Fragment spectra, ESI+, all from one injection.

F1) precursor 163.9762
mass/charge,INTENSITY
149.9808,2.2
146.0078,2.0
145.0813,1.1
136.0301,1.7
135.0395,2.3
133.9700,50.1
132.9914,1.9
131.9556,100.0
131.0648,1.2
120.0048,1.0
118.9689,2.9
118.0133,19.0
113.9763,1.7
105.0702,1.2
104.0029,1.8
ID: Reads as inorganic or metal-containing ion. A better scan would help confirm this. RT 0.1 min.

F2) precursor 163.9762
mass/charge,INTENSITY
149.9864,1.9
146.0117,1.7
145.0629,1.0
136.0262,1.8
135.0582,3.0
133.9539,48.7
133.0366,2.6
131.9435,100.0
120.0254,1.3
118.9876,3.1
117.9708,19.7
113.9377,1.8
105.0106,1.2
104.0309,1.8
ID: Reads as inorganic or metal-containing ion. A better scan would help confirm this. RT 0.2 min.

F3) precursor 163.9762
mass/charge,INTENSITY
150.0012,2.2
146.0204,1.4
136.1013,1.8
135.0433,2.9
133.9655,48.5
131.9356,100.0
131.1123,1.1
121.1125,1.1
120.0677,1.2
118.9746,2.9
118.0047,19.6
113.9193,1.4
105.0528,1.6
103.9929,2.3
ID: Reads as inorganic or metal-containing ion. A better scan would help confirm this. RT 0.2 min.

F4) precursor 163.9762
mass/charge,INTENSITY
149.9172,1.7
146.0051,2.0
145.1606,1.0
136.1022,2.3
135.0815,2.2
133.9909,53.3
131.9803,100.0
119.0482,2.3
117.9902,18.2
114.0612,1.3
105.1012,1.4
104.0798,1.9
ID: Reads as inorganic or metal-containing ion. A better scan would help confirm this. RT 0.2 min.

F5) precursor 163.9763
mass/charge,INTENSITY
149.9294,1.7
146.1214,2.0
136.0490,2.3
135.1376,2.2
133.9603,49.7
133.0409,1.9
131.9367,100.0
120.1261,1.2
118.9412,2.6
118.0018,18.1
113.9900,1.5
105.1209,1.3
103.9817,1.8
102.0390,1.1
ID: Reads as inorganic or metal-containing ion. A better scan would help confirm this. RT 0.2 min.

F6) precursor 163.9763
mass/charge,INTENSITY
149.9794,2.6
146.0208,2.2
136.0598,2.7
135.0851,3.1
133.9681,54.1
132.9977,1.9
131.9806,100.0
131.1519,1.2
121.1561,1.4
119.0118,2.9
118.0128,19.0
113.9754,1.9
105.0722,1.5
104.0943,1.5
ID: Reads as inorganic or metal-containing ion. A better scan would help confirm this. RT 0.2 min.

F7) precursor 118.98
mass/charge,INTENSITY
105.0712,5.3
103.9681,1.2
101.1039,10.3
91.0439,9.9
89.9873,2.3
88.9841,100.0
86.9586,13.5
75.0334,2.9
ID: Reads as inorganic or metal-containing ion. A better scan would help confirm this. RT 0.2 min.

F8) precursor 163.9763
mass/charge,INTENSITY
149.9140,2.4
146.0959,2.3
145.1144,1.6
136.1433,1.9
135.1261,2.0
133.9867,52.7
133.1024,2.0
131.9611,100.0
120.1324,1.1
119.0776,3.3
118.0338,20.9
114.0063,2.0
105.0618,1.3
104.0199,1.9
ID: Reads as inorganic or metal-containing ion. A better scan would help confirm this. RT 0.2 min.

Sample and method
MS platform: LTQ Orbitrap Velos (Thermo Scientific)
Run type: pooled QC
Data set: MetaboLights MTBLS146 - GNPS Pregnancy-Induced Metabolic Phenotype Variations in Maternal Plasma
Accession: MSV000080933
